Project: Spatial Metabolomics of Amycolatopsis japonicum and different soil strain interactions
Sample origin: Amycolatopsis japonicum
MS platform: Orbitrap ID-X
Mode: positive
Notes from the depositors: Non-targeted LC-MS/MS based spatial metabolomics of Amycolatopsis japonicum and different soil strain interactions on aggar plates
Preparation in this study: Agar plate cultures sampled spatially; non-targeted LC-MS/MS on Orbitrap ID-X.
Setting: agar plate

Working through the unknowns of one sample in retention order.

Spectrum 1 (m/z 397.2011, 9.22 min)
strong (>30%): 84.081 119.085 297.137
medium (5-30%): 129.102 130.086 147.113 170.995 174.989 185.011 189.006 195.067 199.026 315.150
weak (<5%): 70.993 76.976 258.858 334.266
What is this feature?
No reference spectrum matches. No confident formula. Small ions: 147.113 C6H15N2O2+, 130.086 C6H12NO2+, 129.102 C6H13N2O+, 119.085 C9H11+, 84.081 C5H10N+. Often a marker: 84.081 (lysine or pipecolate immonium); isomers are possible.

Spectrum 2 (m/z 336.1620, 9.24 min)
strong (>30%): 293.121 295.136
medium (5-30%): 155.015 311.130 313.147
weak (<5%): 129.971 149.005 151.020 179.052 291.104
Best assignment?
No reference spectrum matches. Formula candidates: C18H26NO3S+, score 0.44.

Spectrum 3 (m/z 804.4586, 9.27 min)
strong (>30%): 265.253 [C18H33O+] 283.264 445.317 [C24H45O7+]
medium (5-30%): 95.085 [C7H11+] 97.028 [C5H5O2+] 97.101 [C7H13+] 109.028 [C6H5O2+] 127.039 [C6H7O3+] 133.086 [C6H13O3+] 145.049 [C6H9O4+] 149.133 [C11H17+] 163.148 [C12H19+] 167.143 [C11H19O+] 201.075 [C9H13O5+] 247.243 [C18H31+] 409.296 427.306 [C24H43O6+]
weak (<5%): 89.059 [C4H9O2+] 109.101 [C8H13+] 111.080 [C7H11O+] 111.117 [C8H15+] 121.101 [C9H13+] 177.164 [C13H21+] 181.159 [C12H21O+] 191.180 [C14H23+] 195.174 [C13H23O+] 213.184 301.274
Identity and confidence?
Likely formula C36H66O18 ([M+NH4]+, ion C36H70NO18+).
